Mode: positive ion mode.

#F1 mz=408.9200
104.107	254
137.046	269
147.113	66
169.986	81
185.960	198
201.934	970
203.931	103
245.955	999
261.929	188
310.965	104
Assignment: Reads as inorganic or metal-containing ion. Estimated probability 0.80. tR 0.2 min.

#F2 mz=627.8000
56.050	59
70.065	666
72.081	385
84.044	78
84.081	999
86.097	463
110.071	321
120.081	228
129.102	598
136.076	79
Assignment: Fragments with one fitting formula: 136.076 C8H10NO+, 129.102 C6H13N2O+, 120.081 C8H10N+, 110.071 C5H8N3+, 86.097 C5H12N+, 84.081 C5H10N+, 84.044 C4H6NO+, 72.081 C4H10N+, 70.065 C4H8N+, 56.050 C3H6N+. tR 3.4 min.

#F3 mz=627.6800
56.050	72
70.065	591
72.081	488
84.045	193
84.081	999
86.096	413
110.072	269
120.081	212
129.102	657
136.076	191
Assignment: Fragments with one fitting formula: 136.076 C8H10NO+, 129.102 C6H13N2O+, 120.081 C8H10N+, 110.072 C5H8N3+, 86.096 C5H12N+, 84.081 C5H10N+, 84.045 C4H6NO+, 72.081 C4H10N+, 70.065 C4H8N+, 56.050 C3H6N+. tR 3.5 min.

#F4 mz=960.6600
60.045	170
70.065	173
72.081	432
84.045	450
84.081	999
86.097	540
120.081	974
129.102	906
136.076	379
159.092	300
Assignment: Fragments with one fitting formula: 159.092 C10H11N2+, 136.076 C8H10NO+, 129.102 C6H13N2O+, 120.081 C8H10N+, 86.097 C5H12N+, 84.081 C5H10N+, 84.045 C4H6NO+, 72.081 C4H10N+, 70.065 C4H8N+, 60.045 C2H6NO+. tR 3.9 min.

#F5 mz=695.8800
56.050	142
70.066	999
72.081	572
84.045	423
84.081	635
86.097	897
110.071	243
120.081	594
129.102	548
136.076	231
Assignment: Fragments with one fitting formula: 136.076 C8H10NO+, 129.102 C6H13N2O+, 120.081 C8H10N+, 110.071 C5H8N3+, 86.097 C5H12N+, 84.081 C5H10N+, 84.045 C4H6NO+, 72.081 C4H10N+, 70.066 C4H8N+, 56.050 C3H6N+. tR 4.1 min.

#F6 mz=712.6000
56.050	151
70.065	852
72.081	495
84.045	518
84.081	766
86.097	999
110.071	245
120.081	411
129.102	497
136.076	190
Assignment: Fragments with one fitting formula: 136.076 C8H10NO+, 129.102 C6H13N2O+, 120.081 C8H10N+, 110.071 C5H8N3+, 86.097 C5H12N+, 84.081 C5H10N+, 84.045 C4H6NO+, 72.081 C4H10N+, 70.065 C4H8N+, 56.050 C3H6N+. tR 4.3 min.

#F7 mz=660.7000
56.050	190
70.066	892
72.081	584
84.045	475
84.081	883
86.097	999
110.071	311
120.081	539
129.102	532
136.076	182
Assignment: Fragments with one fitting formula: 136.076 C8H10NO+, 129.102 C6H13N2O+, 120.081 C8H10N+, 110.071 C5H8N3+, 86.097 C5H12N+, 84.081 C5H10N+, 84.045 C4H6NO+, 72.081 C4H10N+, 70.066 C4H8N+, 56.050 C3H6N+. Ranked ion formulas (unconfirmed): C45H90NO+ 0.32. tR 4.3 min.

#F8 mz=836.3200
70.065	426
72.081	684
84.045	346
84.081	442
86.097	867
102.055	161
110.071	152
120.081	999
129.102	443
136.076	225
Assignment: Fragments with one fitting formula: 136.076 C8H10NO+, 129.102 C6H13N2O+, 120.081 C8H10N+, 110.071 C5H8N3+, 102.055 C4H8NO2+, 86.097 C5H12N+, 84.081 C5H10N+, 84.045 C4H6NO+, 72.081 C4H10N+, 70.065 C4H8N+. tR 4.4 min.

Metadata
Species: Mus musculus
Acquired on: Q Exactive
Study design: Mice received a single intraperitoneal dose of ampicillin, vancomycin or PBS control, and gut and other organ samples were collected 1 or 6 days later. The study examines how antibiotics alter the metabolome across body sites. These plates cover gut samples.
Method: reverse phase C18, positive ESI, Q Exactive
Extract: methanol-water (1:1)
Material: ileum
Dataset: ABX 3D Mouse Plates 1-16
Repository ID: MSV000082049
